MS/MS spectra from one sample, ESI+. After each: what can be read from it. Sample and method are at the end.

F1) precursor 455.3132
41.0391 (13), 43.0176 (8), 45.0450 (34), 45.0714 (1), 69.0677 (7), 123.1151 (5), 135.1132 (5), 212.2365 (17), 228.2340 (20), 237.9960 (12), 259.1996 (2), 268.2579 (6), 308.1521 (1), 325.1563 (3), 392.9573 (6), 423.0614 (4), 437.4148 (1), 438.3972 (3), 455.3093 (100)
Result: Composition C27H44NaO4+; not identified further. This ion alone may not settle the call. Elutes at 102.2 min.

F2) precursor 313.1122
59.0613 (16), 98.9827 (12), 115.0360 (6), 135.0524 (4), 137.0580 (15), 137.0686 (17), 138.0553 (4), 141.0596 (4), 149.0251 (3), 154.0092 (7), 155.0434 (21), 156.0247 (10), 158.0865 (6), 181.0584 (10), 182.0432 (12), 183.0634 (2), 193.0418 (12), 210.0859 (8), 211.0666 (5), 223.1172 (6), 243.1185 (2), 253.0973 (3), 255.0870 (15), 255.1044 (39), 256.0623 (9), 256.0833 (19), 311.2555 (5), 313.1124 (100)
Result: Low-mass fragments fit 59.0613 C2H7N2+. Formula: undetermined. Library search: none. Elutes at 61.9 min.

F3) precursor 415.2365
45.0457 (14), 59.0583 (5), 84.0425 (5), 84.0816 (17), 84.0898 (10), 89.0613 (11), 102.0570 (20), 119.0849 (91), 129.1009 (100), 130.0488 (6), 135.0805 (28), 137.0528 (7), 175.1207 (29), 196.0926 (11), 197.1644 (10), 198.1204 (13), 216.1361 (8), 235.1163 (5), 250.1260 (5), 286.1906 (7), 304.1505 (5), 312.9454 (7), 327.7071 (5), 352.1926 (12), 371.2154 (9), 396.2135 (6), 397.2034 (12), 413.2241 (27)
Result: Low-mass fragments fit 119.0849 C9H11+, 84.0816 C5H10N+. Commonly read as 84.0816 (lysine or pipecolate immonium), though other structures fit. Formula: undetermined. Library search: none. Elutes at 68.0 min.

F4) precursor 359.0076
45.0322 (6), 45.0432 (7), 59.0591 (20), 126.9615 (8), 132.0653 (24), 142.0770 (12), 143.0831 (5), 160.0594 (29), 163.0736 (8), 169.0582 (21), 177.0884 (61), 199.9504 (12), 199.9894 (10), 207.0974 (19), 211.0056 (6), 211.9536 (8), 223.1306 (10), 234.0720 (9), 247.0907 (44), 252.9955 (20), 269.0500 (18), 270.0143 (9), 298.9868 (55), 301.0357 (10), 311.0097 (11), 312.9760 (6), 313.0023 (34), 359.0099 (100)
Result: Losses from the precursor: CH2O2 to 313.0023, C2H4O2 to 298.9868. Low-mass fragments fit 132.0653 C5H10NO3+, 59.0591 C2H7N2+, 45.0322 C2H5O+. Formula: undetermined. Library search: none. Elutes at 60.9 min.

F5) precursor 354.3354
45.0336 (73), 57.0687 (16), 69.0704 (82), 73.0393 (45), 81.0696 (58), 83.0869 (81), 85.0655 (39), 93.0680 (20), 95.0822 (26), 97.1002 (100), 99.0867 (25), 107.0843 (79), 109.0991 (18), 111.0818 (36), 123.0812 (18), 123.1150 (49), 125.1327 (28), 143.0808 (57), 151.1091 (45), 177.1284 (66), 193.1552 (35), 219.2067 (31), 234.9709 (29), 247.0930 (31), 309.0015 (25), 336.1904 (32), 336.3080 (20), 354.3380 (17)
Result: Ion formula probably C22H44NO2+. This ion alone may not settle the call. Elutes at 102.1 min.

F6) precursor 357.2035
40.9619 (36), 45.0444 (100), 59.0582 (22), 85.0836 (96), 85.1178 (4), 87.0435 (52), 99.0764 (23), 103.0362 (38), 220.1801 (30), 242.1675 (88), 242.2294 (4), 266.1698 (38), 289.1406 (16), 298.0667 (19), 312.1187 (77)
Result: Losses from the precursor: C5H8 to 289.1406. Low-mass fragments fit 87.0435 C4H7O2+. Formula: undetermined. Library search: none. Elutes at 103.9 min.

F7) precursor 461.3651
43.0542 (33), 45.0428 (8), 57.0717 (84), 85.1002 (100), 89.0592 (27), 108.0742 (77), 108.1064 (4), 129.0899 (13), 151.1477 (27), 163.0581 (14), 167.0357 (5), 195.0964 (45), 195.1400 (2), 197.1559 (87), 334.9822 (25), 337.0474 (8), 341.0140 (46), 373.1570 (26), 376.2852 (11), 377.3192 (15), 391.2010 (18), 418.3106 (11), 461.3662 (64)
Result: Low-mass fragments fit 151.1477 C11H19+, 89.0592 C4H9O2+, 85.1002 C6H13+, 43.0542 C3H7+. Commonly read as 89.0592 (polyethylene glycol unit), though other structures fit. Formula: undetermined. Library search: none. Elutes at 102.2 min.

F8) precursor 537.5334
44.0507 (30), 57.0691 (19, C4H9+), 101.0591 (20, C5H9O2+), 111.0817 (17), 137.1304 (13), 147.0613 (11), 147.1153 (16), 155.1039 (4), 190.0488 (8), 210.1853 (25, C13H24NO+), 221.0837 (4), 251.1272 (6), 253.2543 (14), 281.0431 (5), 281.2946 (100, C18H37N2+), 282.2807 (69, C18H36NO+), 283.2749 (8, C17H35N2O+), 299.3050 (94, C18H39N2O+), 299.8157 (2), 378.9984 (8), 381.1783 (4), 415.0331 (3), 417.0244 (16), 489.2863 (2), 520.3737 (7), 520.5356 (16), 521.1182 (10), 537.5342 (38, C34H69N2O2+ precursor)
Result: Likely formula C34H68N2O2 ([M+H]+, ion C34H69N2O2+). Elutes at 102.9 min.
Chance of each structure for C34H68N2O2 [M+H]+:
  N-[2-(hexadecanoylamino)ethyl]hexadecanamide, CCCCCCCCCCCCCCCC(=O)NCCNC(=O)CCCCCCCCCCCCCCC, p=0.43
  2-hexyl-N-[2-(2-hexyldecanoylamino)ethyl]decanamide, CCCCCCCCC(CCCCCC)C(=O)NCCNC(=O)C(CCCCCC)CCCCCCCC, p=0.12
  something else, p=0.45

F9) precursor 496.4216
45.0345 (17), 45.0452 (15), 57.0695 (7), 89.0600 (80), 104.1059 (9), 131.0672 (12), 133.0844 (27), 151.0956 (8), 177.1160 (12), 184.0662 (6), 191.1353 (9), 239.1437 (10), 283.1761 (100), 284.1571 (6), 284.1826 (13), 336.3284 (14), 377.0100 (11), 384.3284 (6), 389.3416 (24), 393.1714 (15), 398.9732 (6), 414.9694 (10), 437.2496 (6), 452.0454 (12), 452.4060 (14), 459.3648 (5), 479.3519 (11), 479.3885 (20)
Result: Ion formula probably C26H58NO7+. Elutes at 102.0 min.

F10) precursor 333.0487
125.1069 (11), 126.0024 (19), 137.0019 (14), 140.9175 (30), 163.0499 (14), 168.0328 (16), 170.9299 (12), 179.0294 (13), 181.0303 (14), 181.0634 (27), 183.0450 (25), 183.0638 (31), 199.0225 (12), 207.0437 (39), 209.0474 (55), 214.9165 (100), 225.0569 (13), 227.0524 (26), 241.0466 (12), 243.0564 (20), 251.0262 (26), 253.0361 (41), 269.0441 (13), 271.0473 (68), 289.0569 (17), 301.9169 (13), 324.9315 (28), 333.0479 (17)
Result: Losses from the precursor: CO2 to 289.0569. Low-mass fragments fit 125.1069 C7H13N2+. Formula: undetermined. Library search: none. Elutes at 63.6 min.

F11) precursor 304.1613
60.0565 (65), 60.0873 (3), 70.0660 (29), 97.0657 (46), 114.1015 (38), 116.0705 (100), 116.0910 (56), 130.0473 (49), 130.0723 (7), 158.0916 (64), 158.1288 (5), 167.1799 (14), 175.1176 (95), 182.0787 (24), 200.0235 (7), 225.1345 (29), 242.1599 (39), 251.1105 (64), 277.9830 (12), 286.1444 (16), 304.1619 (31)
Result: Losses from the precursor: C5H7NO3 to 175.1176. Low-mass fragments fit 116.0705 C5H10NO2+, 114.1015 C5H12N3+, 97.0657 C6H9O+, 70.0660 C4H8N+. Commonly read as 70.0660 (proline immonium), though other structures fit. Tentative formulas, best first: C11H22N5O5+ 0.20. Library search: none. Elutes at 59.8 min.

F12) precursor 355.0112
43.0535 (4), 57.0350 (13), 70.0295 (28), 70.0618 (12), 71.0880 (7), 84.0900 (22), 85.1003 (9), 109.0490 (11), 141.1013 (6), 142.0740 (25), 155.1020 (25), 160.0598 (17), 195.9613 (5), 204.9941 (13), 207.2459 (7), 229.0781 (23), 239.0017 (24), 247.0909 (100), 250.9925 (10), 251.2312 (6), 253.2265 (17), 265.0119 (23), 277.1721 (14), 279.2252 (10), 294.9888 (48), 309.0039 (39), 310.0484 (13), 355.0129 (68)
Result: Losses from the precursor: CH2O2 to 309.0039, C2H4O2 to 294.9888. Low-mass fragments fit 85.1003 C6H13+, 70.0295 C3H4NO+. Formula: undetermined. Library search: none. Elutes at 62.4 min.

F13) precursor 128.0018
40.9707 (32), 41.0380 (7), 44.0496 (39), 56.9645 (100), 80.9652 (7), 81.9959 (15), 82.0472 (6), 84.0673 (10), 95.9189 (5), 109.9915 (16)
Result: Losses from the precursor: H2O to 109.9915, CH2O2 to 81.9959. Formula: undetermined. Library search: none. Elutes at 63.5 min.

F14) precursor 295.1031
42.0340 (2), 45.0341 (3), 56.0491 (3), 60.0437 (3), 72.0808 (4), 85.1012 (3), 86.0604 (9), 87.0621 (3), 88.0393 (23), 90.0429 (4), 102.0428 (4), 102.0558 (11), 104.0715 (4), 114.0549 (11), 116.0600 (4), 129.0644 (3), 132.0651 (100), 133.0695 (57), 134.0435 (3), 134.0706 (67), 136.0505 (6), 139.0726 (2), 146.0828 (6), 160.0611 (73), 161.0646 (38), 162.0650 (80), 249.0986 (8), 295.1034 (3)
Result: Low-mass fragments fit 132.0651 C5H10NO3+, 114.0549 C5H8NO2+, 102.0558 C4H8NO2+, 88.0393 C3H6NO2+, 86.0604 C4H8NO+. Tentative formulas, best first: C12H15N4O5+ 0.41. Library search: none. Elutes at 62.8 min.

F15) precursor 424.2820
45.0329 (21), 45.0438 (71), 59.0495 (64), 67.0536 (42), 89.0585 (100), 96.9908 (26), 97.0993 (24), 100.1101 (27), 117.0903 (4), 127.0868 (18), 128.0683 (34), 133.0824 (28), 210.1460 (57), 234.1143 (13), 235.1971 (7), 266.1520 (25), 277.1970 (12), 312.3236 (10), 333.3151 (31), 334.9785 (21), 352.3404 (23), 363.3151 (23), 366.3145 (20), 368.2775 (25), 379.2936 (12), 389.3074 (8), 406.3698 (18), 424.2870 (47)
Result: Low-mass fragments fit 89.0585 C4H9O2+, 67.0536 C5H7+, 59.0495 C3H7O+, 45.0329 C2H5O+. Commonly read as 89.0585 (polyethylene glycol unit), though other structures fit. Formula: undetermined. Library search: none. Elutes at 102.1 min.

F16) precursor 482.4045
45.0335 (19, C2H5O+), 45.0453 (46), 69.0679 (5), 74.0973 (14), 80.9515 (15), 89.0607 (49), 89.0953 (1), 97.0968 (2), 99.0806 (8, C6H11O+), 100.1071 (3), 101.0592 (8, C5H9O2+), 133.0853 (100), 133.1400 (2), 135.1197 (3), 177.1103 (43), 195.1162 (4), 199.0952 (6, C10H15O4+), 208.1660 (3), 213.1632 (10, C16H21+), 213.1980 (1), 283.1735 (27, C12H27O7+ (loss of C13H29N)), 283.7762 (1), 284.1763 (11), 367.3270 (1), 381.2193 (2), 409.3351 (13), 430.3546 (5, C24H48NO5+ (loss of CH8O2)), 441.7988 (11)
Result: Likely formula C25H52O7 ([M+NH4]+, ion C25H56NO7+). Elutes at 104.2 min.
Chance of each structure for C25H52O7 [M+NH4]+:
  CCCCCCCCCCCCCOCCOCCOCCOCCOCCOCCO, p=0.12
  CCCCCCCCCCCC(C)OCCOCCOCCOCCOCCOCCO (in silico), p=0.07
  something else, p=0.81

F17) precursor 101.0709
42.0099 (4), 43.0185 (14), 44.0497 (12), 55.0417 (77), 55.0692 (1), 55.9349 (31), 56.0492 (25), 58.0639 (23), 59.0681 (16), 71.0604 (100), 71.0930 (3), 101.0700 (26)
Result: Losses from the precursor: CH2O to 71.0604, HNCO to 58.0639, CH3NO to 56.0492. Low-mass fragments fit 71.0604 C3H7N2+, 58.0639 C3H8N+, 56.0492 C3H6N+, 44.0497 C2H6N+, 43.0185 C2H3O+. Formula: undetermined. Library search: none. Elutes at 60.3 min.

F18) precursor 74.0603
41.9579 (8), 44.0496 (11, C2H6N+ (loss of CH2O)), 45.0339 (99, C2H5O+ (loss of CH3N)), 45.0592 (2), 56.0494 (100, C3H6N+ (loss of H2O)), 56.1528 (2), 56.2699 (4), 74.0576 (17)
Result: Likely formula C3H7NO ([M+H]+, ion C3H8NO+). Elutes at 63.3 min.

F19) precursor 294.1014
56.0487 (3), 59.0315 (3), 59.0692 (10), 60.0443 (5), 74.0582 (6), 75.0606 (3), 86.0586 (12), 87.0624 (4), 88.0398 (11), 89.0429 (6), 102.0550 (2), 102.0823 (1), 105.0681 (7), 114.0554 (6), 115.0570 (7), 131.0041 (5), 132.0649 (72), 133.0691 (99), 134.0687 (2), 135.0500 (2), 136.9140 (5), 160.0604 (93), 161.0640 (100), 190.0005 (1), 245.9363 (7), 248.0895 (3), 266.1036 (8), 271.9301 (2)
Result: Composition C10H17N2O8+; not identified further. The selected precursor is its M+1 isotope peak. Elutes at 63.7 min.

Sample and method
Organism: Homo sapiens
Instrument: 6545 Q-TOF LC/MS
Study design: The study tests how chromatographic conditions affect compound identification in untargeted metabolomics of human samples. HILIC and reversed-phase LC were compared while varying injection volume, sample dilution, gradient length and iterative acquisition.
Sample metadata: dose: 10 uL injection
Study: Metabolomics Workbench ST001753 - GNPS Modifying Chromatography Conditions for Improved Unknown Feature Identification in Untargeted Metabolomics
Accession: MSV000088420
